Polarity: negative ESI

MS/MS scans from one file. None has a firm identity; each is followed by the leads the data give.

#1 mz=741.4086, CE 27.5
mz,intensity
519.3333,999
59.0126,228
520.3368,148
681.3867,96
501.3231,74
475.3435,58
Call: Tentatively CC1CCC2(C(=O)OC3OC(CO)C(O)C(O)C3O)CCC3(C)C(=CCC4C5(C)CC(O)C(O)C(CO)(CO)C5CCC43C)C2C1(C)O or a related isomer (C36H58O12, [M+CH3COO]-). Likely class: Prenol lipids.
Peak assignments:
  m/z 681.3867 C36H57O12- (loss of C2H4O2)
  m/z 519.3333 C30H47O7-
  m/z 501.3231 C30H45O6-
  m/z 475.3435 C29H47O5-
Chance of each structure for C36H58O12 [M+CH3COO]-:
  CC1(C)CCC2(C(=O)OC3OC(CO)C(O)C(O)C3O)CCC3(C)C(=CCC4C5(C)CC(O)C(O)C(CO)(CO)C5CCC43C)C2C1O 4%
  CC1CCC2(C(=O)OC3OC(CO)C(O)C(O)C3O)CCC3(C)C(=CCC4C5(C)CC(O)C(O)C(CO)(CO)C5CCC43C)C2C1(C)O 4%
  CC1(O)C(CO)CCC2(C(=O)OC3OC(CO)C(O)C(O)C3O)CCC3(C)C(=CCC4C5(C)CC(O)C(O)C(C)(CO)C5CCC43C)C21 3%
  other 89%

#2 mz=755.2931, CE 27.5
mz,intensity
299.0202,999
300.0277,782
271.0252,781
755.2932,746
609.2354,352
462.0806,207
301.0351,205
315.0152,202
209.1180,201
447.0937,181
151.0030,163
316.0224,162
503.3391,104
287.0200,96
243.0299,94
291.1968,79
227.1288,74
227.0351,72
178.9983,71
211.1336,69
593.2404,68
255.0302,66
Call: Neutral losses: C6H10O4 to 609.2354. Candidate ion formulas, none certain: C39H47O15- 0.25. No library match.

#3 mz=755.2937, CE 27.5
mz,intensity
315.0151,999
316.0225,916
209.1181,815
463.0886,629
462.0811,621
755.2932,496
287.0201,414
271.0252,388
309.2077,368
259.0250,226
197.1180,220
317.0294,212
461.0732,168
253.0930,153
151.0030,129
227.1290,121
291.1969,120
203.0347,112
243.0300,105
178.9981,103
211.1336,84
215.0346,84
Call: Candidate ion formulas, none certain: C39H47O15- 0.17. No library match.

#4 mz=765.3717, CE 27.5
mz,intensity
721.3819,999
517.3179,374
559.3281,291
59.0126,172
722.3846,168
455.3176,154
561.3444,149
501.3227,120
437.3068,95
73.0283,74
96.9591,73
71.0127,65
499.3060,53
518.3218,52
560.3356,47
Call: Tentative composition C39H57O15-.
Peak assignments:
  m/z 721.3819 C38H57O13- (loss of CO2)
  m/z 561.3444 C32H49O8-
  m/z 559.3281 C32H47O8-
  m/z 517.3179 C30H45O7-
  m/z 501.3227 C30H45O6-
  m/z 499.3060 C30H43O6-
  m/z 455.3176 C29H43O4-
  m/z 437.3068 C29H41O3-

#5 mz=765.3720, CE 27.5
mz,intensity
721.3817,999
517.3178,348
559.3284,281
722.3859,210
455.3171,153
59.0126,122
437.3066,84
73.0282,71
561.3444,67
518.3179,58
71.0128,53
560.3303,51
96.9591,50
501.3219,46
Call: Tentative composition C39H57O15-.
Peak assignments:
  m/z 721.3817 C38H57O13- (loss of CO2)
  m/z 561.3444 C32H49O8-
  m/z 559.3284 C32H47O8-
  m/z 517.3178 C30H45O7-
  m/z 501.3219 C30H45O6-
  m/z 455.3171 C29H43O4-
  m/z 437.3066 C29H41O3-

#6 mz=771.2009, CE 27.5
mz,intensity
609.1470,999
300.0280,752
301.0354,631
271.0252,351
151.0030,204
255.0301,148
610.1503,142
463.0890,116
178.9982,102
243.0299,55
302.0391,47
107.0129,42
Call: Tentatively CC1OC(OCC2OC(Oc3c(-c4ccc(O)c(O)c4)oc4cc(O)cc(O)c4c3=O)C(O)C(O)C2OC2OC(CO)C(O)C(O)C2O)C(O)C(O)C1O or a related isomer (C33H40O21, [M-H]-). Likely class: Flavonoids.
Peak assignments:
  m/z 609.1470 C27H29O16-
  m/z 463.0890 C21H19O12-
  m/z 301.0354 C15H9O7-
  m/z 300.0280 C15H8O7-•
  m/z 243.0299 C13H7O5-

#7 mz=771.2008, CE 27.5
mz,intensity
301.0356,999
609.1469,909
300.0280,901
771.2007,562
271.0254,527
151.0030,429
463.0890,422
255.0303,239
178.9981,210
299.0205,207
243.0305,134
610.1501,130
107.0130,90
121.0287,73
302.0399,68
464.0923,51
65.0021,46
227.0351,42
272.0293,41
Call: Tentatively CC1OC(OCC2OC(Oc3c(-c4ccc(O)c(O)c4)oc4cc(O)cc(O)c4c3=O)C(O)C(O)C2OC2OC(CO)C(O)C(O)C2O)C(O)C(O)C1O or a related isomer (C33H40O21, [M-H]-). Likely class: Flavonoids.
Peak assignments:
  m/z 771.2007 precursor
  m/z 609.1469 C27H29O16-
  m/z 463.0890 C21H19O12-
  m/z 301.0356 C15H9O7-
  m/z 300.0280 C15H8O7-•
  m/z 243.0305 C13H7O5-
  m/z 227.0351 C13H7O4-
  m/z 121.0287 C7H5O2-

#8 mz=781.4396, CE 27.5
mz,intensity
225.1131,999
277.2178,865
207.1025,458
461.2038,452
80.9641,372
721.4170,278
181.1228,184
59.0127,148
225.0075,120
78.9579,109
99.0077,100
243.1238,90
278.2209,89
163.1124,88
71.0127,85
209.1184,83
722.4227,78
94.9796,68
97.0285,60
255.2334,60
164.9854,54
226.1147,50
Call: Tentative composition C41H65O14-.
Peak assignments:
  m/z 721.4170 C39H61O12- (loss of C2H4O2)
  m/z 461.2038 C21H33O11-
  m/z 277.2178 C18H29O2-
  m/z 255.2334 C16H31O2-
  m/z 243.1238 C12H19O5-
  m/z 225.1131 C12H17O4-
  m/z 209.1184 C12H17O3-
  m/z 207.1025 C12H15O3-
  m/z 181.1228 C11H17O2-
  m/z 163.1124 C11H15O-

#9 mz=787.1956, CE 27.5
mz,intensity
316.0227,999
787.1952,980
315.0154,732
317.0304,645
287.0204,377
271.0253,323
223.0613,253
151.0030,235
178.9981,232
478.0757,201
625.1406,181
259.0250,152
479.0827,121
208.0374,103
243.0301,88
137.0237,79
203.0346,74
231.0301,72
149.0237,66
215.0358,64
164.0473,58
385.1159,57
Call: Tentatively CC1OC(Oc2c(-c3cc(O)c(O)c(O)c3)oc3cc(OC4OC(CO)C(O)C(O)C4O)cc(O)c3c2=O)C(OC2OC(CO)C(O)C(O)C2O)C(O)C1O or a related isomer (C33H40O22, [M-H]-). Likely class: Flavonoids.
Peak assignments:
  m/z 787.1952 precursor
  m/z 625.1406 C27H29O17-
  m/z 479.0827 C21H19O13-
  m/z 478.0757 C21H18O13-•
  m/z 317.0304 C15H9O8-
  m/z 316.0227 C15H8O8-•
  m/z 259.0250 C13H7O6-
  m/z 243.0301 C13H7O5-
  m/z 231.0301 C12H7O5-
  m/z 223.0613 C11H11O5-
  m/z 215.0358 C12H7O4-
  m/z 208.0374 C10H8O5-•
  m/z 203.0346 C11H7O4-
  m/z 149.0237 C8H5O3-
  m/z 137.0237 C7H5O3-

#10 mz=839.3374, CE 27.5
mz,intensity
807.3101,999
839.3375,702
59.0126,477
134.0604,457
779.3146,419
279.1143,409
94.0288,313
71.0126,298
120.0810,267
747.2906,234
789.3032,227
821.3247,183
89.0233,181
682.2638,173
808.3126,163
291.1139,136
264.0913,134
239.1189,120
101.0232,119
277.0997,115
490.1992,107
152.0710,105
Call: Tentative composition C41H51N4O15-.
Peak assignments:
  m/z 839.3375 precursor
  m/z 821.3247 C41H49N4O14- (loss of H2O)
  m/z 807.3101 C40H47N4O14- (loss of CH4O)
  m/z 779.3146 C39H47N4O13- (loss of C2H4O2)
  m/z 747.2906 C38H43N4O12- (loss of C3H8O3)
  m/z 490.1992 C27H28N3O6-
  m/z 291.1139 C18H15N2O2-
  m/z 279.1143 C17H15N2O2-
  m/z 277.0997 C5H17N4O9-
  m/z 264.0913 C16H12N2O2-•
  m/z 239.1189 C15H15N2O-
  m/z 152.0710 C8H10NO2-
  m/z 134.0604 C8H8NO-
  m/z 120.0810 C8H10N-

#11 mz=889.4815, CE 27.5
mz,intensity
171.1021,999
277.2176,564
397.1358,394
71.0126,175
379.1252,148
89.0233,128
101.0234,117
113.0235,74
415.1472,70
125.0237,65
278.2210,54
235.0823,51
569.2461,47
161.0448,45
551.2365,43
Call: Tentative composition C44H73O18-.
Peak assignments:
  m/z 569.2461 C24H41O15-
  m/z 551.2365 C24H39O14-
  m/z 415.1472 C15H27O13-
  m/z 397.1358 C15H25O12-
  m/z 379.1252 C15H23O11-
  m/z 277.2176 C18H29O2-
  m/z 235.0823 C9H15O7-
  m/z 171.1021 C9H15O3-
  m/z 161.0448 C6H9O5-
  m/z 125.0237 C6H5O3-

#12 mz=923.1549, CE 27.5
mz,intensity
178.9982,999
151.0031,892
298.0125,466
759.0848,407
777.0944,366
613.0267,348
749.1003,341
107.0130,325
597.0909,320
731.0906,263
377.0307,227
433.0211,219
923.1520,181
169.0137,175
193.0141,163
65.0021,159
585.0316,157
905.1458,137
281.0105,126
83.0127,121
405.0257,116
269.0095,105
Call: Ion C42H35O24-, likely [M-H]- of C42H36O24; structure open.
Peak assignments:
  m/z 923.1520 precursor
  m/z 777.0944 C36H25O20-
  m/z 759.0848 C36H23O19-
  m/z 749.1003 C35H25O19-
  m/z 731.0906 C35H23O18-
  m/z 597.0909 C28H21O15-
  m/z 193.0141 C9H5O5-
  m/z 169.0137 C7H5O5-

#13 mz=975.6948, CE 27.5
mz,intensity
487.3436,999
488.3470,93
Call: The ion is C60H95O10-.
Peak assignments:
  m/z 487.3436 C30H47O5-
